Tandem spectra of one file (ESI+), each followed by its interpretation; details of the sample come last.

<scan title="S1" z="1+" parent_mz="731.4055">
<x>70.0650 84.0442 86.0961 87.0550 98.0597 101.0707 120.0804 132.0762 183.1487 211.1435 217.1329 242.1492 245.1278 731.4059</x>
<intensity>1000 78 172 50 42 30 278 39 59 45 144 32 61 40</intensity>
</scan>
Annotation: Tentatively CC(C)CC(N)C(=O)N1CCCC1C(=O)NC(Cc1ccccc1)C(=O)NC(CC(N)=O)C(=O)NC(CCC(N)=O)C(=O)NC(CC(C)C)C(=O)O or a related isomer (C35H54N8O9, [M+H]+). Likely class: Polypeptides. Retention time: 2.4 min.
Assigned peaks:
  731.4059: precursor
  245.1278: C14H17N2O2+
  217.1329: C13H17N2O+
  211.1435: C11H19N2O2+
  183.1487: C10H19N2O+
  120.0804: C8H10N+
  98.0597: C5H8NO+
  87.0550: C3H7N2O+
  86.0961: C5H12N+
  84.0442: C4H6NO+
  70.0650: C4H8N+
Ranked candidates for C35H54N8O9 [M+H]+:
  CC(C)CC(N)C(=O)N1CCCC1C(=O)NC(Cc1ccccc1)C(=O)NC(CC(N)=O)C(=O)NC(CCC(N)=O)C(=O)NC(CC(C)C)C(=O)O: 27%
  something else: 73%

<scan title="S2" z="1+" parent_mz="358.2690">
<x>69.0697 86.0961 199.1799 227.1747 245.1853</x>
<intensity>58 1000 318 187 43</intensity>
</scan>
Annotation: Ion C18H36N3O4+, likely [M+H]+ of C18H35N3O4; structure open. Retention time: 2.3 min.
Assigned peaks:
  245.1853: C12H25N2O3+
  227.1747: C12H23N2O2+
  199.1799: C11H23N2O+
  86.0961: C5H12N+
  69.0697: C5H9+
Ranked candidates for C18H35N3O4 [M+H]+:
  Leu-leu-leu, CC(C)CC(N)C(=O)NC(CC(C)C)C(=O)NC(CC(C)C)C(=O)O: 15%
  Ile-Ile-Ile, CCC(C)C(N)C(=O)NC(C(=O)NC(C(=O)O)C(C)CC)C(C)CC: 4%
  something else: 81%

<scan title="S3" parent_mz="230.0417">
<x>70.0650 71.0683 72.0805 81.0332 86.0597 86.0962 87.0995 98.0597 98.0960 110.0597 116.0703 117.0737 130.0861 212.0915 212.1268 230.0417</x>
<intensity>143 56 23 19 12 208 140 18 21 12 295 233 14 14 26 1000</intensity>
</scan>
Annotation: Best ion formula, uncertain: C10H9NNaO4+. This ion alone may not settle the call. Retention time: 1.9 min.

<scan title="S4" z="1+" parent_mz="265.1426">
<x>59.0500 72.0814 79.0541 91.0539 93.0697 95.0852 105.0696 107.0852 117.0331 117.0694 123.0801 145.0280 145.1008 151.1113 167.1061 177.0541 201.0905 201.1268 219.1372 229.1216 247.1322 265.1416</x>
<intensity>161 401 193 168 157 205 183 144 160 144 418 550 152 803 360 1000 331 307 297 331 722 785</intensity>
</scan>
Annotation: Ion C15H21O4+, likely [M+H]+ of C15H20O4; structure open. Retention time: 2.5 min.
Assigned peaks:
  265.1416: precursor
  247.1322: C15H19O3+
  229.1216: C15H17O2+
  219.1372: C14H19O2+
  201.1268: C14H17O+
  201.0905: C13H13O2+
  177.0541: C10H9O3+
  167.1061: C10H15O2+
  151.1113: C10H15O+
  145.1008: C11H13+
  145.0280: C9H5O2+
  123.0801: C8H11O+
  117.0694: C9H9+
  117.0331: C8H5O+
  107.0852: C8H11+
  105.0696: C8H9+
  95.0852: C7H11+
  93.0697: C7H9+
  91.0539: C7H7+
  79.0541: C6H7+

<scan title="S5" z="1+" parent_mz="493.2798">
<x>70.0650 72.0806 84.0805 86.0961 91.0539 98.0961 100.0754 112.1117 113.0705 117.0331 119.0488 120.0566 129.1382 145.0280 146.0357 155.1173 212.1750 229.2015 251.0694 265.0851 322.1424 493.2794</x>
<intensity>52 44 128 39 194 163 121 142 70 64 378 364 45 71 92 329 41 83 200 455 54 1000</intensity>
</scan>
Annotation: Ion C28H37N4O4+, likely [M+H]+ of C28H36N4O4; structure open. Retention time: 2.3 min.
Assigned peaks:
  493.2794: precursor
  322.1424: C20H20NO3+
  265.0851: C17H13O3+
  251.0694: C16H11O3+
  229.2015: C11H25N4O+
  212.1750: C11H22N3O+
  155.1173: C8H15N2O+
  146.0357: C9H6O2+•
  145.0280: C9H5O2+
  129.1382: C7H17N2+
  120.0566: C8H8O+•
  119.0488: C8H7O+
  117.0331: C8H5O+
  113.0705: C5H9N2O+
  112.1117: C7H14N+
  100.0754: C5H10NO+
  98.0961: C6H12N+
  91.0539: C7H7+
  86.0961: C5H12N+
  84.0805: C5H10N+
  72.0806: C4H10N+
  70.0650: C4H8N+
Ranked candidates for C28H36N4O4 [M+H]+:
  O=C1C2c3cc(ccc3OC2c2ccc(O)cc2)C2CC(O)=NCCCN1CCCCNCCCN2: 24%
  O=C1CC2NCCCNCCCCN(CCCN1)C(=O)C=Cc1ccc(O)c(c1)Oc1ccc2cc1: 20%
  O=C1CC2NCCCNCCCCN(CCCN1)C(=O)C1c3c(cccc32)OC1c1ccc(O)cc1: 6%
  O=C1CC2NCCCCNCCCN(CCCN1)C(=O)C1c3cc2ccc3OC1c1ccc(O)cc1: 3%
  something else: 47%

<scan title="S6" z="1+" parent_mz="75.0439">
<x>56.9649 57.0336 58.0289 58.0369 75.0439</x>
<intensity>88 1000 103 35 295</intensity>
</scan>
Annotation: Ion C3H7O2+, likely [M+H]+ of C3H6O2; structure open. Retention time: 1.8 min.
Assigned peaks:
  75.0439: precursor
  57.0336: C3H5O+
Ranked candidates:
  propionate, CCC(=O)O as [M+H]+: 21%
  Reuterin, O=CCCO as [M+H]+: 13%
  Hydroxyacetone, CC(=O)CO as [M+H]+: 11%
  Glycerol, OCC(O)CO as [M+H-H2O]+: 5%
  something else: 50%

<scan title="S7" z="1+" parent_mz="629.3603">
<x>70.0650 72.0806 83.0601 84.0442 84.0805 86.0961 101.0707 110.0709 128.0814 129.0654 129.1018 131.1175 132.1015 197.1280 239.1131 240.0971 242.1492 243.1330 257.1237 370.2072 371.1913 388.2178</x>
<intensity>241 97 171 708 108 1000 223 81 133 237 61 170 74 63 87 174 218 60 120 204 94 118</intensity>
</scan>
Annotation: Ion C27H49N8O9+, likely [M+H]+ of C27H48N8O9; structure open. Likely class: Polypeptides. Retention time: 2.2 min.
Assigned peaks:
  388.2178: C16H30N5O6+
  371.1913: C16H27N4O6+
  257.1237: C10H17N4O4+
  243.1330: C11H19N2O4+
  242.1492: C11H20N3O3+
  240.0971: C10H14N3O4+
  239.1131: C10H15N4O3+
  197.1280: C10H17N2O2+
  132.1015: C6H14NO2+
  131.1175: C6H15N2O+
  129.1018: C6H13N2O+
  129.0654: C5H9N2O2+
  128.0814: C5H10N3O+
  110.0709: C5H8N3+
  101.0707: C4H9N2O+
  86.0961: C5H12N+
  84.0805: C5H10N+
  84.0442: C4H6NO+
  83.0601: C4H7N2+
  72.0806: C4H10N+
  70.0650: C4H8N+

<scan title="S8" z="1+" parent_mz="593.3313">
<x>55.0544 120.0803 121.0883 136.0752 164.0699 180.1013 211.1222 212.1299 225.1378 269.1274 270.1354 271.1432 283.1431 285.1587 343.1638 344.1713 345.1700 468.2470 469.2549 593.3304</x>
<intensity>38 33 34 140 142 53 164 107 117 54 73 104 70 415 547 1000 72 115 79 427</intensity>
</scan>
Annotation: Ion C33H45N4O6+, likely [M+H]+ of C33H44N4O6; structure open. Likely class: Tetrapyrroles and derivatives. Retention time: 2.4 min.
Assigned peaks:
  593.3304: precursor
  468.2470: C26H34N3O5+
  344.1713: C19H24N2O4+•
  343.1638: C19H23N2O4+
  285.1587: C17H21N2O2+
  283.1431: C17H19N2O2+
  271.1432: C16H19N2O2+
  269.1274: C16H17N2O2+
  225.1378: C15H17N2+
  212.1299: C14H16N2+•
  211.1222: C14H15N2+
  180.1013: C10H14NO2+
  164.0699: C9H10NO2+
  136.0752: C8H10NO+
Ranked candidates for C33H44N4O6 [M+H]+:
  CCC1=C(C)C(CC2=NC(=Cc3[nH]c(CC4NC(=O)C(C)C4CC)c(C)c3CCC(=O)O)C(CCC(=O)O)=C2C)NC1=O (in silico): 17%
  something else: 83%

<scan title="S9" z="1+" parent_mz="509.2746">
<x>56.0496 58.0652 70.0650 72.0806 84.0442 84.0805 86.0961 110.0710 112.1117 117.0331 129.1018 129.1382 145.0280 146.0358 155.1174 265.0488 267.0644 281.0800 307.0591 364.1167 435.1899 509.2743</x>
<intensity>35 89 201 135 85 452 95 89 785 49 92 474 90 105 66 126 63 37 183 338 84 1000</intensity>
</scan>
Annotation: Best ion formula, uncertain: C28H37N4O5+. Retention time: 2.1 min.
Assigned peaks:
  509.2743: precursor
  435.1899: C25H27N2O5+
  364.1167: C21H18NO5+
  307.0591: C18H11O5+
  281.0800: C17H13O4+
  267.0644: C16H11O4+
  265.0488: C16H9O4+
  155.1174: C8H15N2O+
  146.0358: C9H6O2+•
  145.0280: C9H5O2+
  129.1382: C7H17N2+
  129.1018: C6H13N2O+
  117.0331: C8H5O+
  112.1117: C7H14N+
  110.0710: C5H8N3+
  86.0961: C5H12N+
  84.0805: C5H10N+
  84.0442: C4H6NO+
  72.0806: C4H10N+
  70.0650: C4H8N+
  58.0652: C3H8N+
  56.0496: C3H6N+

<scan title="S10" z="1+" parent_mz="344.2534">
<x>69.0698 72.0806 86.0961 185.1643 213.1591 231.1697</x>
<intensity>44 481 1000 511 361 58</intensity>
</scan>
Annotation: Tentatively Val-Leu-Ile, CCC(C)C(NC(=O)C(CC(C)C)NC(=O)C(N)C(C)C)C(=O)O or a related isomer (C17H33N3O4, [M+H]+). Likely class: Polypeptides. Retention time: 2.3 min.
Assigned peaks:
  231.1697: C11H23N2O3+
  213.1591: C11H21N2O2+
  185.1643: C10H21N2O+
  86.0961: C5H12N+
  72.0806: C4H10N+
  69.0698: C5H9+
Ranked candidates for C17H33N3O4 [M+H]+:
  Val-Ile-Ile, CCC(C)C(NC(=O)C(NC(=O)C(N)C(C)C)C(C)CC)C(=O)O: 6%
  Val-Ile-Leu, CCC(C)C(NC(=O)C(N)C(C)C)C(=O)NC(CC(C)C)C(=O)O: 4%
  Val-Leu-Ile, CCC(C)C(NC(=O)C(CC(C)C)NC(=O)C(N)C(C)C)C(=O)O: 3%
  something else: 87%

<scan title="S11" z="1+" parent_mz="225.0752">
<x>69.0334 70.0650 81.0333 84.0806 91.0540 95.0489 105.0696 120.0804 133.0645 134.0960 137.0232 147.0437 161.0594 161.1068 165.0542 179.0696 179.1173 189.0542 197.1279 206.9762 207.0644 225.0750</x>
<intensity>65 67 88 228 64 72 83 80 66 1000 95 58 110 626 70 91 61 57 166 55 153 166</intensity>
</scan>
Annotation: Losses from the precursor: H2O to 207.0644, CH2O2 + H2O to 161.0594. Small ions: 120.0804 C8H10N+, 105.0696 C8H9+, 95.0489 C6H7O+, 91.0540 C7H7+, 81.0333 C5H5O+, 70.0650 C4H8N+, 69.0334 C4H5O+. Retention time: 1.8 min.

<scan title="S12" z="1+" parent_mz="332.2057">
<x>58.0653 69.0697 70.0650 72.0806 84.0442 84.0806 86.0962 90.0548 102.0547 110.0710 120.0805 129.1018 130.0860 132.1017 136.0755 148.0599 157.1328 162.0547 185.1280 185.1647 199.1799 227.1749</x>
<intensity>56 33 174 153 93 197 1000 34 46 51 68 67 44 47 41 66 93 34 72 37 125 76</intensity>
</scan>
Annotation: Best ion formula, uncertain: C16H30NO6+. This scan alone may not settle the call. Retention time: 2.0 min.
Assigned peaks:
  148.0599: C5H10NO4+
  136.0755: C8H10NO+
  132.1017: C6H14NO2+
  130.0860: C6H12NO2+
  120.0805: C8H10N+
  102.0547: C4H8NO2+
  86.0962: C5H12N+
  84.0806: C5H10N+
  84.0442: C4H6NO+
  72.0806: C4H10N+
  70.0650: C4H8N+
  58.0653: C3H8N+

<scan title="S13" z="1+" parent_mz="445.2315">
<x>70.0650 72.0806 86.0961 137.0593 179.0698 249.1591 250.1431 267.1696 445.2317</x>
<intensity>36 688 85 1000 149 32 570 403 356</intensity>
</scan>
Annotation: [M+H]+ of C24H32N2O6; best candidate, uncertain: JBIR-94, COc1cc(CCC(=O)NCCCCNC(=O)CCc2ccc(O)c(OC)c2)ccc1O. Likely class: Phenols. Retention time: 2.4 min.
Assigned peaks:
  445.2317: precursor
  267.1696: C14H23N2O3+
  250.1431: C14H20NO3+
  179.0698: C10H11O3+
  137.0593: C8H9O2+
  86.0961: C5H12N+
  72.0806: C4H10N+
Ranked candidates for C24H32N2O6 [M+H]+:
  JBIR-94, COc1cc(CCC(=O)NCCCCNC(=O)CCc2ccc(O)c(OC)c2)ccc1O: 69%
  something else: 31%

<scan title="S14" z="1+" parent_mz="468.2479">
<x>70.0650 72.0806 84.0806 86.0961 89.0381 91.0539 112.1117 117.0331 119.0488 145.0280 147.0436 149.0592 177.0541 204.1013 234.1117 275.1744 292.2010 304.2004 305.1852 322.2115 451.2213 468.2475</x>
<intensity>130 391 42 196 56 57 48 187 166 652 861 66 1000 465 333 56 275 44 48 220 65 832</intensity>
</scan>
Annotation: Tentatively COc1cc(C=CC(=O)NCCCNCCCCNC(=O)C=Cc2ccc(O)cc2)ccc1O or a related isomer (C26H33N3O5, [M+H]+). Likely class: Cinnamic acids and derivatives. Retention time: 2.3 min.
Assigned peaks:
  468.2475: precursor
  451.2213: C26H31N2O5+
  322.2115: C17H28N3O3+
  305.1852: C17H25N2O3+
  304.2004: C17H26N3O2+
  292.2010: C16H26N3O2+
  275.1744: C16H23N2O2+
  234.1117: C13H16NO3+
  204.1013: C12H14NO2+
  177.0541: C10H9O3+
  149.0592: C9H9O2+
  147.0436: C9H7O2+
  145.0280: C9H5O2+
  119.0488: C8H7O+
  117.0331: C8H5O+
  112.1117: C7H14N+
  91.0539: C7H7+
  89.0381: C7H5+
  86.0961: C5H12N+
  84.0806: C5H10N+
  72.0806: C4H10N+
  70.0650: C4H8N+
Ranked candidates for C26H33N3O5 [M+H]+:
  COc1cc(C=CC(=O)N(CCCCN)CCCNC(=O)C=Cc2ccc(O)cc2)ccc1O: 18%
  COc1cc(C=CC(=O)NCCCN(CCCCN)C(=O)C=Cc2ccc(O)cc2)ccc1O: 10%
  COc1cc(C=CC(=O)NCCCCNCCCNC(=O)C=Cc2ccc(O)cc2)ccc1O: 4%
  COc1cc(C=CC(=O)NCCCNCCCCNC(=O)C=Cc2ccc(O)cc2)ccc1O: 4%
  something else: 64%

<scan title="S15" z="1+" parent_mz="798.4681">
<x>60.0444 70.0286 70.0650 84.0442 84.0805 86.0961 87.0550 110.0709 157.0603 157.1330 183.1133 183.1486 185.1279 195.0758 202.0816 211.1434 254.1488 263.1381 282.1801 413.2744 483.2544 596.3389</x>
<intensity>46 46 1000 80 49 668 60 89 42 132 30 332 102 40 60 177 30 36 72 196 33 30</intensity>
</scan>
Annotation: Best ion formula, uncertain: C36H64N9O11+. Retention time: 2.4 min.
Assigned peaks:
  282.1801: C14H24N3O3+
  211.1434: C11H19N2O2+
  202.0816: C7H12N3O4+
  195.0758: C9H11N2O3+
  185.1279: C9H17N2O2+
  183.1486: C10H19N2O+
  157.1330: C8H17N2O+
  157.0603: C6H9N2O3+
  110.0709: C5H8N3+
  87.0550: C3H7N2O+
  86.0961: C5H12N+
  84.0805: C5H10N+
  84.0442: C4H6NO+
  70.0650: C4H8N+
  70.0286: C3H4NO+
  60.0444: C2H6NO+

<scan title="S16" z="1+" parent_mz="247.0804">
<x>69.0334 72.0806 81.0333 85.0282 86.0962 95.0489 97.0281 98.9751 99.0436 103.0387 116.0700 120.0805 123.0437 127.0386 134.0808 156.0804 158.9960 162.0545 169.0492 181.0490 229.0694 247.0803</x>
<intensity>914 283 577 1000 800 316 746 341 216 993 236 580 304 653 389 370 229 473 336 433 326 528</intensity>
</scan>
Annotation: Losses from the precursor: H2O to 229.0694, C6H10O5 to 85.0282. Small ions: 169.0492 C8H9O4+, 127.0386 C6H7O3+, 123.0437 C7H7O2+, 120.0805 C8H10N+, 116.0700 C5H10NO2+, 103.0387 C4H7O3+, 99.0436 C5H7O2+, 97.0281 C5H5O2+, 95.0489 C6H7O+, 85.0282 C4H5O2+, 81.0333 C5H5O+, 72.0806 C4H10N+, 69.0334 C4H5O+. Commonly read as 120.0805 (phenylalanine immonium), though other structures fit. Retention time: 1.9 min.

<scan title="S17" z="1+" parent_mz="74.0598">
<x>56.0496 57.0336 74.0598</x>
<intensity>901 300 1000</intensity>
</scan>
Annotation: [M+H]+ of C3H7NO; best candidate, uncertain: Aminoacetone, CC(=O)CN. Retention time: 1.9 min.
Assigned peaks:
  74.0598: precursor
  57.0336: C3H5O+
  56.0496: C3H6N+
Ranked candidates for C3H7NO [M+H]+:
  Aminoacetone, CC(=O)CN: 52%
  something else: 48%

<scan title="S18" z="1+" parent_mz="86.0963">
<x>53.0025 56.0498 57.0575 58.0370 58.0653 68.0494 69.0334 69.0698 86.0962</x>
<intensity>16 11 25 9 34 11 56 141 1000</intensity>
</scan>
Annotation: Ion C5H12N+, likely [M+H]+ of C5H11N; structure open. Retention time: 2.2 min.
Assigned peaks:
  86.0962: precursor
  69.0698: C5H9+
  58.0653: C3H8N+
  56.0498: C3H6N+
Ranked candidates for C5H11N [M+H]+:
  pentan-2-imine, CCCC(C)=N: 7%
  Piperidine, C1CCNCC1: 7%
  something else: 86%

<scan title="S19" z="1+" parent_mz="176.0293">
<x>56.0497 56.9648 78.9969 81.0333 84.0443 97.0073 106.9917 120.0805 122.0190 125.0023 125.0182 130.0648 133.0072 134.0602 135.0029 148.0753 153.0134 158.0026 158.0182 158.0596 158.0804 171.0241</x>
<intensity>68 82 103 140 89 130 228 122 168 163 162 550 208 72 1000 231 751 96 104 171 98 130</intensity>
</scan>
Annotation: Losses from the precursor: H2O to 158.0182. Retention time: 1.8 min.

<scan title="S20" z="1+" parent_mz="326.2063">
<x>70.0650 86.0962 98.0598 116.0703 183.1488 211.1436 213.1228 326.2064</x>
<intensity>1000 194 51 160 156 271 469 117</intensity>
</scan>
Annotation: Tentatively Ile-Pro-Pro, CCC(C)C(N)C(=O)N1CCCC1C(=O)N1CCCC1C(=O)O or a related isomer (C16H27N3O4, [M+H]+). Likely class: Polypeptides. Retention time: 1.9 min.
Assigned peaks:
  326.2064: precursor
  213.1228: C10H17N2O3+
  211.1436: C11H19N2O2+
  183.1488: C10H19N2O+
  116.0703: C5H10NO2+
  98.0598: C5H8NO+
  86.0962: C5H12N+
  70.0650: C4H8N+
Ranked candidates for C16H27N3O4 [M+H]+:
  Ile-Pro-Pro, CCC(C)C(N)C(=O)N1CCCC1C(=O)N1CCCC1C(=O)O: 57%
  Leu-Pro-Pro, CC(C)CC(N)C(=O)N1CCCC1C(=O)N1CCCC1C(=O)O: 13%
  something else: 30%

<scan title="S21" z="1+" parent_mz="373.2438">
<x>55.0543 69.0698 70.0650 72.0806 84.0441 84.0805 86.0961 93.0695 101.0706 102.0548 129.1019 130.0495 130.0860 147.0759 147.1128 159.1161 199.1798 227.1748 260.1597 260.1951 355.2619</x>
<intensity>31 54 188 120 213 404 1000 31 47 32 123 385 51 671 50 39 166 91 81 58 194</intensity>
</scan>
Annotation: Tentatively Ile-Ile-Gln, CCC(C)C(N)C(=O)NC(C(=O)NC(CCC(N)=O)C(=O)O)C(C)CC or a related isomer (C17H32N4O5, [M+H]+). Retention time: 1.9 min.
Assigned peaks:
  260.1597: C11H22N3O4+
  227.1748: C12H23N2O2+
  199.1798: C11H23N2O+
  147.1128: C6H15N2O2+
  147.0759: C5H11N2O3+
  130.0860: C6H12NO2+
  130.0495: C5H8NO3+
  129.1019: C6H13N2O+
  101.0706: C4H9N2O+
  86.0961: C5H12N+
  84.0805: C5H10N+
  84.0441: C4H6NO+
  72.0806: C4H10N+
  70.0650: C4H8N+
  69.0698: C5H9+
Ranked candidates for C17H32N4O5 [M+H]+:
  Ile-Ile-Gln, CCC(C)C(N)C(=O)NC(C(=O)NC(CCC(N)=O)C(=O)O)C(C)CC: 16%
  Ile-Leu-Gln, CCC(C)C(N)C(=O)NC(CC(C)C)C(=O)NC(CCC(N)=O)C(=O)O: 5%
  Leu-Ile-Gln, CCC(C)C(NC(=O)C(N)CC(C)C)C(=O)NC(CCC(N)=O)C(=O)O: 4%
  Leu-Leu-Gln, CC(C)CC(N)C(=O)NC(CC(C)C)C(=O)NC(CCC(N)=O)C(=O)O: 4%
  something else: 71%

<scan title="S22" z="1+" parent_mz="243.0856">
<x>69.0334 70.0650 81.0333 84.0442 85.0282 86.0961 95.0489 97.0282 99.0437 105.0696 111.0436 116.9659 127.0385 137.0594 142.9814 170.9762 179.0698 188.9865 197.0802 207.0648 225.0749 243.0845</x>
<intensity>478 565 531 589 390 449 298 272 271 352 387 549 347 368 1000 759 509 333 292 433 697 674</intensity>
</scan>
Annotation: Losses from the precursor: H2O to 225.0749, 2 H2O to 207.0648, CH2O2 + H2O to 179.0698, C6H10O5 to 81.0333. Small ions: 137.0594 C8H9O2+, 127.0385 C6H7O3+, 111.0436 C6H7O2+, 105.0696 C8H9+, 99.0437 C5H7O2+, 97.0282 C5H5O2+, 95.0489 C6H7O+, 85.0282 C4H5O2+, 84.0442 C4H6NO+, 81.0333 C5H5O+, 70.0650 C4H8N+, 69.0334 C4H5O+. Commonly read as 84.0442 (glutamate or glutamine fragment), 70.0650 (proline immonium), though other structures fit. Retention time: 1.9 min.

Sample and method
Organism or sample type: Mus musculus
Acquired on: Q Exactive
Study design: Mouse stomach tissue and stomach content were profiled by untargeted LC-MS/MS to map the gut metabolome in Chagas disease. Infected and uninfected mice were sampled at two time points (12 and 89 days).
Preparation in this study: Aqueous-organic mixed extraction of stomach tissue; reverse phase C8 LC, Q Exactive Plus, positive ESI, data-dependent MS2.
Material: stomach tissue
Method: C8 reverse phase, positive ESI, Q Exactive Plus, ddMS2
Title: Mice GIMap Stomach Positive
Accession: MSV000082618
